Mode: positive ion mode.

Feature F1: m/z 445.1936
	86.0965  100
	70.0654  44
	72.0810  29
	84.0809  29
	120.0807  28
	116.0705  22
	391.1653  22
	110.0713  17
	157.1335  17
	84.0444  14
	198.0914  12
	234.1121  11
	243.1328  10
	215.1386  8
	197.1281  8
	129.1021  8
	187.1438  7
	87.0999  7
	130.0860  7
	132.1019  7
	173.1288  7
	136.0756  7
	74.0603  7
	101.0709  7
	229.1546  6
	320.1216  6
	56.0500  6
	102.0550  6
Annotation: Low-mass fragments fit 116.0705 C5H10NO2+, 102.0550 C4H8NO2+, 101.0709 C4H9N2O+, 86.0965 C5H12N+, 84.0809 C5H10N+, 84.0444 C4H6NO+, 74.0603 C3H8NO+, 72.0810 C4H10N+, 70.0654 C4H8N+, 56.0500 C3H6N+. Often a marker: 86.0965 (leucine or isoleucine immonium), 84.0809 (lysine or pipecolate immonium), 70.0654 (proline immonium); isomers are possible. tR 144 s.

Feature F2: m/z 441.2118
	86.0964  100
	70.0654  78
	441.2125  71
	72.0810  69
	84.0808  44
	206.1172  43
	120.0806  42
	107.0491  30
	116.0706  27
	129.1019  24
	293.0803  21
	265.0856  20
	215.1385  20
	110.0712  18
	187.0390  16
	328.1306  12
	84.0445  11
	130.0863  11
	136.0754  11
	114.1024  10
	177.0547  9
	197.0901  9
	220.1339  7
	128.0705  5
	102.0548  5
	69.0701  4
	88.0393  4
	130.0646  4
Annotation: Best ion formula, uncertain: C23H29N4O5+. tR 144 s.
Peak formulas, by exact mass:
441.2125 precursor
293.0803 C18H13O4+
265.0856 C17H13O3+
220.1339 C13H18NO2+
215.1385 C10H19N2O3+
206.1172 C12H16NO2+
187.0390 C11H7O3+
177.0547 C10H9O3+
136.0754 C8H10NO+
130.0863 C6H12NO2+
130.0646 C9H8N+
129.1019 C6H13N2O+
128.0705 C6H10NO2+
116.0706 C5H10NO2+
114.1024 C5H12N3+
110.0712 C5H8N3+
107.0491 C7H7O+
102.0548 C4H8NO2+
88.0393 C3H6NO2+
86.0964 C5H12N+
84.0808 C5H10N+
84.0445 C4H6NO+
72.0810 C4H10N+
70.0654 C4H8N+
69.0701 C5H9+

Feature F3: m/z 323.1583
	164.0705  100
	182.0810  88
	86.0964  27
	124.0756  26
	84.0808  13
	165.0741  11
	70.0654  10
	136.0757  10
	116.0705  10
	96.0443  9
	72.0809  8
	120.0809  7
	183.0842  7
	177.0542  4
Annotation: Best ion formula, uncertain: C16H23N2O5+. tR 144 s.
Peak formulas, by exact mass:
182.0810 C9H12NO3+
177.0542 C10H9O3+
164.0705 C9H10NO2+
136.0757 C8H10NO+
124.0756 C7H10NO+
116.0705 C5H10NO2+
96.0443 C5H6NO+
86.0964 C5H12N+
84.0808 C5H10N+
72.0809 C4H10N+
70.0654 C4H8N+

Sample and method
Organism or sample type: Mus musculus
Mass spectrometer: Q Exactive
Sample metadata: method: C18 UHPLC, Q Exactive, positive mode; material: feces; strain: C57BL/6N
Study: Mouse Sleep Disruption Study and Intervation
